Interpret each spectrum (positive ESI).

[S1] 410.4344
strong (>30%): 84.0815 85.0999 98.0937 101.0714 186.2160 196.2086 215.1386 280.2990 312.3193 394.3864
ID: Tentative composition C27H56NO+. This scan alone may not settle the call. Retention 11.9 min.

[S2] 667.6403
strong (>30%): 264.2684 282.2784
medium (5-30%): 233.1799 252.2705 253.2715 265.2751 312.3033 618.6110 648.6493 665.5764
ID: Tentative composition C42H84NO4+. What was isolated is the M+1 isotope of that ion. Confidence 0.71. Retention 11.8 min.

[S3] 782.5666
strong (>30%): 184.0725
medium (5-30%): 146.9791 185.0717 597.4820 [C32H70O7P+] 722.4700 723.4919 [C41H72O8P+ loss of C3H9N] 780.5503 782.5594 [C44H81NO8P+ (precursor)]
weak (<5%): 724.4948 [C40H71NO8P+ loss of C4H10]
ID: Tentative composition C44H81NO8P+. Class: Glycerophospholipids. Confidence 0.70. Retention 11.6 min.

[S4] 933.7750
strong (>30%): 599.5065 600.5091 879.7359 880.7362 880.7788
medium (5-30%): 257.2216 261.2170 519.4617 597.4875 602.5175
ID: Tentative composition C57H105O9+. This scan alone may not settle the call. Retention 11.7 min.

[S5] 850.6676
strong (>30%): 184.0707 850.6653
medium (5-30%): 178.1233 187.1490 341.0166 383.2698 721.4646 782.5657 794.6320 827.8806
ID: Tentative composition C48H94NNaO7P+. This ion alone may not settle the call. Retention 11.5 min.

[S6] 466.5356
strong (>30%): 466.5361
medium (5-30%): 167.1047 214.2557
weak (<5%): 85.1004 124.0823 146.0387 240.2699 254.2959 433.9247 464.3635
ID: Tentative composition C32H68N+. Retention 11.7 min.

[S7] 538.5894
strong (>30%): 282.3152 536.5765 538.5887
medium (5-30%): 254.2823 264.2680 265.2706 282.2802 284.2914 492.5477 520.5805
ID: Tentative composition C36H76NO+. This scan alone may not settle the call. Retention 11.9 min.

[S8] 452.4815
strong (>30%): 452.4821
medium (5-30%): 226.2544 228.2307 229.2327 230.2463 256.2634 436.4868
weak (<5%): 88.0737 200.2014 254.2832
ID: Tentative composition C30H62NO+. Retention 11.8 min.

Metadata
Organism listed for the study: Pseudomonas aeruginosa group
Instrument: maXis
Sample: material: sputum culture in artificial CF medium; setting: pH 8.5; health: cystic fibrosis
Project: WinCF pH Experiments
MassIVE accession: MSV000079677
